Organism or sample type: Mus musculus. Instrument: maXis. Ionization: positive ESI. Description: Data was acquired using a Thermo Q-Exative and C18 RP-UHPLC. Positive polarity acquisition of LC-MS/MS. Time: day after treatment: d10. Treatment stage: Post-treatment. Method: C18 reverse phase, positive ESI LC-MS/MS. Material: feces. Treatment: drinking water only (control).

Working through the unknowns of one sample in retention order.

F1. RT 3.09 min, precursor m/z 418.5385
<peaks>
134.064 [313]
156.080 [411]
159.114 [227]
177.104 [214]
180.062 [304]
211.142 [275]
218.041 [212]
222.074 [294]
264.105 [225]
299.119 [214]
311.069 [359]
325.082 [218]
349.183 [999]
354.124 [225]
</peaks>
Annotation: Low-mass fragments fit 156.080 C11H10N+. No confident formula. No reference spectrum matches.

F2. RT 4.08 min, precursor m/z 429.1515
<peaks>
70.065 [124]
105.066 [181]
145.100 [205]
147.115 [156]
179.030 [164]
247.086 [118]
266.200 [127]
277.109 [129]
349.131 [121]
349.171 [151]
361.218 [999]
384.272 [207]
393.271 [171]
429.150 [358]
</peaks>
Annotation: Low-mass fragments fit 70.065 C4H8N+. No confident formula. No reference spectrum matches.

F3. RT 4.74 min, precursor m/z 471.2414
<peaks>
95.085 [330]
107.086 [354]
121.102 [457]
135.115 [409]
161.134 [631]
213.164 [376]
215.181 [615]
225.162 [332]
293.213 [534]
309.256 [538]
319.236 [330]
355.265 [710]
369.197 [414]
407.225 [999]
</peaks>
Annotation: Precursor loses CH2O2 + H2O to 407.225. Low-mass fragments fit 121.102 C9H13+, 107.086 C8H11+. No confident formula. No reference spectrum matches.

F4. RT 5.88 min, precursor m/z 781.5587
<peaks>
161.131 [166] [C12H17+]
189.166 [205]
229.157 [184] [C16H21O+]
309.262 [182]
337.254 [481] [C24H33O+]
355.263 [999] [C24H35O2+]
356.267 [291]
371.258 [326] [C24H35O3+]
373.273 [585] [C24H37O3+]
374.275 [198]
391.286 [507] [C24H39O4+]
392.290 [182]
437.189 [395]
438.191 [176]
</peaks>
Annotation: Ion formula probably C48H77O8+. Confidence 0.86.

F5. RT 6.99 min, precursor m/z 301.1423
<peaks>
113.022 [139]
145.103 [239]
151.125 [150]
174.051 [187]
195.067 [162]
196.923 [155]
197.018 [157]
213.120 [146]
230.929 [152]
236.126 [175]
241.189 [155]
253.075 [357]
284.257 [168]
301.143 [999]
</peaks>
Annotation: Ion formula probably C16H22NaO4+. This ion alone may not settle the call. Much of the strong signal is not assigned to this ion.

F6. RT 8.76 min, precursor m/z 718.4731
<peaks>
117.092 [66] [C6H13O2+]
177.115 [60]
233.180 [75]
389.221 [65]
447.261 [83] [C22H39O9+]
455.271 [68]
505.303 [66] [C25H45O10+]
621.383 [76] [C31H57O12+ loss of C6H11N]
659.110 [97]
668.723 [67]
679.446 [65]
680.440 [66]
715.774 [77]
718.470 [999] [C37H68NO12+ (precursor)]
</peaks>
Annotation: Ion formula probably C37H68NO12+. Confidence 0.66.

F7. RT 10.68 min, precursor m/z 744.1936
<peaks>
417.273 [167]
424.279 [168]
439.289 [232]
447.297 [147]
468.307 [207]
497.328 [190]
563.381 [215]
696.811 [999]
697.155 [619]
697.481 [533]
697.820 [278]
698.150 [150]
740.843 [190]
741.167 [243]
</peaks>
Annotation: Precursor loses C2H6O to 698.150. No confident formula. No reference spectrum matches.

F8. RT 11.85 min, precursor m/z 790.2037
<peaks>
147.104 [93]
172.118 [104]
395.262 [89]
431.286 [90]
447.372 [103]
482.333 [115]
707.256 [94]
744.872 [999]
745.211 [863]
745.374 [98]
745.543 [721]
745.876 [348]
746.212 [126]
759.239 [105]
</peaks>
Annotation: Precursor loses CO2 to 746.212. Low-mass fragments fit 172.118 C6H14N5O+. No confident formula. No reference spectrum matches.
